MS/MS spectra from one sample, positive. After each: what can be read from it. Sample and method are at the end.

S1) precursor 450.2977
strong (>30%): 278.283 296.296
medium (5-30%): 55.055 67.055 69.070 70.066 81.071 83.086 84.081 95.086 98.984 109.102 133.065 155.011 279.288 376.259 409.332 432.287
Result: The ion is C22H45NO6P+.

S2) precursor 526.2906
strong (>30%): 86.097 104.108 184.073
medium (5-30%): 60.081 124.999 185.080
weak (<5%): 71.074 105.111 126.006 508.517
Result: A weak lead: LPE 22:6, C27H44NO7P, [M+H]+. A better scan would help confirm this.
Annotated peaks: 60.081: C3H10N+; 86.097: C5H12N+; 104.108: C5H14NO+; 124.999: C2H6O4P+; 184.073: C5H15NO4P+

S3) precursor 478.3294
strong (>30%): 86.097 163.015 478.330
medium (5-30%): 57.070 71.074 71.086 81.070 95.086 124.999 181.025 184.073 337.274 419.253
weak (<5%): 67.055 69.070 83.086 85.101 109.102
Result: Likely the lipid LPC 16:0 (C24H50NO7P, [M+H-H2O]+).
Annotated peaks: 57.070: C4H9+; 71.086: C5H11+; 81.070: C6H9+; 85.101: C6H13+; 86.097: C5H12N+; 95.086: C7H11+; 124.999: C2H6O4P+; 478.330: C24H49NO6P+ (precursor)

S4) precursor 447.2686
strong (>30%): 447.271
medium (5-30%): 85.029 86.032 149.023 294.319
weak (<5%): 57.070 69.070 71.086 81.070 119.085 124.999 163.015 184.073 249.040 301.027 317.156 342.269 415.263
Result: Low-mass fragments fit 85.029 C4H5O2+, 81.070 C6H9+, 71.086 C5H11+, 69.070 C5H9+, 57.070 C4H9+.

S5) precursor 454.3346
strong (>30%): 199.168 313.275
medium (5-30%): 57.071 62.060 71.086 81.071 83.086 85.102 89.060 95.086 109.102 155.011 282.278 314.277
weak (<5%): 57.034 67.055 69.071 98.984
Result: Low-mass fragments fit 109.102 C8H13+, 95.086 C7H11+, 89.060 C4H9O2+, 85.102 C6H13+, 83.086 C6H11+, 81.071 C6H9+, 71.086 C5H11+, 62.060 C2H8NO+, 57.071 C4H9+.

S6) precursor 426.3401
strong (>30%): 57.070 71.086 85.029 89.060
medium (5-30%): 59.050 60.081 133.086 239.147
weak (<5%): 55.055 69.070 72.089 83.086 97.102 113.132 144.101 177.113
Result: Low-mass fragments fit 133.086 C6H13O3+, 89.060 C4H9O2+, 85.029 C4H5O2+, 71.086 C5H11+, 60.081 C3H10N+, 59.050 C3H7O+, 57.070 C4H9+. Often a marker: 133.086 (polyethylene glycol unit), 89.060 (polyethylene glycol unit), 85.029 (the acylcarnitine marker); isomers are possible.

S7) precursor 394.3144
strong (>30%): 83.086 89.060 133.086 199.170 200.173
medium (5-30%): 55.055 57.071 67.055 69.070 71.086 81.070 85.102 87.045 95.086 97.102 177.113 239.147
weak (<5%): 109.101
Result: Low-mass fragments fit 97.102 C7H13+, 95.086 C7H11+, 89.060 C4H9O2+, 87.045 C4H7O2+, 85.102 C6H13+, 83.086 C6H11+, 81.070 C6H9+, 71.086 C5H11+, 69.070 C5H9+, 67.055 C5H7+, 57.071 C4H9+, 55.055 C4H7+. Often a marker: 89.060 (polyethylene glycol unit); isomers are possible.

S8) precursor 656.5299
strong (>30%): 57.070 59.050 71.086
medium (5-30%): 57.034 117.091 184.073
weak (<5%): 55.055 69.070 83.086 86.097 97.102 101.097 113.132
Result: C34H74NO10+; most likely C34H70O10 as [M+NH4]+. No structure assigned. Likely class: Organooxygen compounds.
Annotated peaks: 57.034: C3H5O+; 57.070: C4H9+; 59.050: C3H7O+; 69.070: C5H9+; 71.086: C5H11+; 97.102: C7H13+; 113.132: C8H17+; 117.091: C6H13O2+

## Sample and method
Source given for the study: Rattus norvegicus
Instrument: Thermo Q Exactive HF-X Orbitrap
Sample metadata: method: positive ion mode, reversed phase HSS T3; material: Rat H9C2 cell line; chromatography: Reversed phase; ACQUITY UPLC HSS T3 (100 x 2.1mm,1.8um)
Data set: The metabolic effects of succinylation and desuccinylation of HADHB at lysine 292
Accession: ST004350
